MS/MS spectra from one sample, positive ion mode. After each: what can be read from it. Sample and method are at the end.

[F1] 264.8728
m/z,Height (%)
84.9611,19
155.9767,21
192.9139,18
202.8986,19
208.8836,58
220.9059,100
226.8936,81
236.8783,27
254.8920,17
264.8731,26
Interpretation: Likely inorganic or metal-containing ion. Estimated probability 0.80. RT = 7.9 min

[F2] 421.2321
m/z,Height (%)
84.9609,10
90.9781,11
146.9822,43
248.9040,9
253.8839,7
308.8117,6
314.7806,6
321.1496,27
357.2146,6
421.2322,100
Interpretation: Tentatively Tri(butoxyethyl)phosphate, CCCCOCCOP(=O)(OCCOCCCC)OCCOCCCC (C18H39O7P, [M+Na]+). RT = 8.0 min

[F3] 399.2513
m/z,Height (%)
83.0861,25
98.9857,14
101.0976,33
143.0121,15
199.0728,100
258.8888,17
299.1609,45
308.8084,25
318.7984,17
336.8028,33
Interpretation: Tentatively Tri(butoxyethyl)phosphate, CCCCOCCOP(=O)(OCCOCCCC)OCCOCCCC (C18H39O7P, [M+H]+). Class: Organic phosphoric acids and derivatives. Estimated probability 0.60. RT = 7.9 min.
Annotated peaks: 83.0861: C6H11+; 199.0728: C6H16O5P+; 299.1609: C12H28O6P+
Candidates for C18H39O7P [M+H]+, with the chance of each: Tri(butoxyethyl)phosphate, CCCCOCCOP(=O)(OCCOCCCC)OCCOCCCC, p=0.66; tris[1-(2-methylpropoxy)ethyl] phosphate, CC(C)COC(C)OP(=O)(OC(C)OCC(C)C)OC(C)OCC(C)C, p=0.13; not listed, p=0.21

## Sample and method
Organism listed for the study: Homo sapiens
MS platform: Q Exactive
Preparation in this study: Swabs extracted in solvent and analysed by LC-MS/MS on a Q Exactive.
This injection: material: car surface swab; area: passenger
Dataset: MS Group 3 through 3
Keywords: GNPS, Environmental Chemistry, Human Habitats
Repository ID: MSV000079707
